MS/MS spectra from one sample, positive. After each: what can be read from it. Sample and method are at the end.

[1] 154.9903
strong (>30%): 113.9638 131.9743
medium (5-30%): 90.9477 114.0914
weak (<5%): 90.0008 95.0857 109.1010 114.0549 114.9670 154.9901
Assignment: Probably not a sample metabolite as such: iron adduct ion, FeC4H7N2O+. Retention 145 s.

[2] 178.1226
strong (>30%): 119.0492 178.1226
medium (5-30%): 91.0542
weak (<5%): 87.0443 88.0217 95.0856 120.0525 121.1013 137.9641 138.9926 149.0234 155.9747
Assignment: Composition C11H16NO+; not identified further. A better scan would help confirm this. Retention 145 s.
Peak formulas, by exact mass: 91.0542: C7H7+ (C4H9NO lost) | 119.0492: C8H7O+ (C3H9N lost) | 178.1226: precursor
Ranked candidates for C11H16NO [M]+: trimethyl(phenacyl)azanium, C[N+](C)(C)CC(=O)c1ccccc1, p=0.30 | none of these, p=0.70

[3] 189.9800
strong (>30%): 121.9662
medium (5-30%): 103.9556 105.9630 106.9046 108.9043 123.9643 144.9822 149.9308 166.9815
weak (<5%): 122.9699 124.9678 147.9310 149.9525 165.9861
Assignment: Reads as inorganic or metal-containing ion. Retention 145 s.

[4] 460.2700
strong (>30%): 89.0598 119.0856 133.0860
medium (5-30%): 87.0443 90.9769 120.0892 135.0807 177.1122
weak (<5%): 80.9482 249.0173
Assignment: Ranked ion formulas (unconfirmed): C26H38NO6+, score 0.51. If C26H38NO6+: peaks explained: 135.0807 C9H11O+, 119.0856 C9H11+, 87.0443 C4H7O2+. Retention 145 s.

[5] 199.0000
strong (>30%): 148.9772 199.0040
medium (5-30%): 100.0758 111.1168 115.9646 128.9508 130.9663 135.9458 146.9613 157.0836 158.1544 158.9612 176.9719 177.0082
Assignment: Reads as inorganic or metal-containing ion. Retention 146 s.

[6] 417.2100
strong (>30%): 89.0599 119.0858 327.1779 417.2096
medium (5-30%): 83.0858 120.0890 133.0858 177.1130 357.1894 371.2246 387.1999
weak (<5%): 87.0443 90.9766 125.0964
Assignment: Mass differences fit CH2O to 387.1999, C2H4O2 to 357.1894. Retention 146 s.

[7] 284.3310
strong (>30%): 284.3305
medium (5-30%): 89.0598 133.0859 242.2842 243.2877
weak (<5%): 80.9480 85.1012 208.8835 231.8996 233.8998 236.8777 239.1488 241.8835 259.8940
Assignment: Best ion formula, uncertain: C19H42N+. Retention 147 s.

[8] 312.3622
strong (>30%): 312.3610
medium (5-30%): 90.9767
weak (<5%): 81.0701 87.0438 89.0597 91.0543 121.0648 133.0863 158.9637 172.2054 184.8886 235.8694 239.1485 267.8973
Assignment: Best ion formula, uncertain: C21H46N+. A better scan would help confirm this. Retention 147 s.

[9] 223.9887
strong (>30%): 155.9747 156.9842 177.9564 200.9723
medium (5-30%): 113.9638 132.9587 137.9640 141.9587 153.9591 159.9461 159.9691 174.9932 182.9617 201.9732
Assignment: Reads as inorganic or metal-containing ion. Retention 147 s.

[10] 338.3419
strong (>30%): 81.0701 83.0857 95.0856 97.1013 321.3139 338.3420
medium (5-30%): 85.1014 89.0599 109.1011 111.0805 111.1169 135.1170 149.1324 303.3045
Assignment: Likely formula C22H43NO ([M+H]+, ion C22H44NO+). Likely class: Fatty Acyls. Retention 147 s.
Peak formulas, by exact mass: 81.0701: C6H9+ | 83.0857: C6H11+ | 85.1014: C6H13+ | 95.0856: C7H11+ | 97.1013: C7H13+ | 109.1011: C8H13+ | 111.0805: C7H11O+ | 111.1169: C8H15+ | 135.1170: C10H15+ | 149.1324: C11H17+ | 303.3045: C22H39+ (H2O + NH3 lost) | 321.3139: C22H41O+ (NH3 lost) | 338.3420: precursor

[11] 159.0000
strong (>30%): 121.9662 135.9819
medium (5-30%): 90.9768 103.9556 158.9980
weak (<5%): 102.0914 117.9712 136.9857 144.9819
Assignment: Reads as inorganic or metal-containing ion. Retention 148 s.

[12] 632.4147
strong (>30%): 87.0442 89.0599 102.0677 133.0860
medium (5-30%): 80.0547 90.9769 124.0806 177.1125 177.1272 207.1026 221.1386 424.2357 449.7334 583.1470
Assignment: Ranked ion formulas (unconfirmed): C36H58NO8+, score 0.25; C34H59NNaO8+, score 0.08. Retention 149 s.

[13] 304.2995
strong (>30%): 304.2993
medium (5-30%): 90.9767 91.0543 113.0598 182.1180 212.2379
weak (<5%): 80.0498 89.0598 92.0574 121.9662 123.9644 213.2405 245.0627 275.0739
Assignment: [M]+ of C21H38N; a weak lead is Benzododecinium, CCCCCCCCCCCC[N+](C)(C)Cc1ccccc1 or something close to it. Retention 149 s.

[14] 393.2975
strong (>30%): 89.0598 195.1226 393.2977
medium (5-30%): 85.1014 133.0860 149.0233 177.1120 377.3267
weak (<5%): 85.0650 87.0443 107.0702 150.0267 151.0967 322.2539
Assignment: Best ion formula, uncertain: C22H42NaO4+. This spectrum alone may not be enough to confirm it. Retention 150 s.
Peak formulas, by exact mass: 85.0650: C5H9O+ | 85.1014: C6H13+ | 87.0443: C4H7O2+ | 151.0967: C6H15O4+ | 393.2977: precursor
Ranked candidates for C22H42O4 [M+Na]+: Dioctyl adipate, CCCCCCCCOC(=O)CCCCC(=O)OCCCCCCCC, p=0.22 | Di(2-ethylhexyl) adipate, CCCCC(CC)COC(=O)CCCCC(=O)OCC(CC)CCCC, p=0.06 | none of these, p=0.72

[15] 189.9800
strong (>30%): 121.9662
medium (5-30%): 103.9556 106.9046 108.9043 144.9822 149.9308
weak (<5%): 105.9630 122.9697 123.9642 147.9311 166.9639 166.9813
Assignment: Reads as inorganic or metal-containing ion. Retention 151 s.

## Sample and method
Mass spectrometer: Q Exactive
Run type: blank
Data set: ONR RatStudy
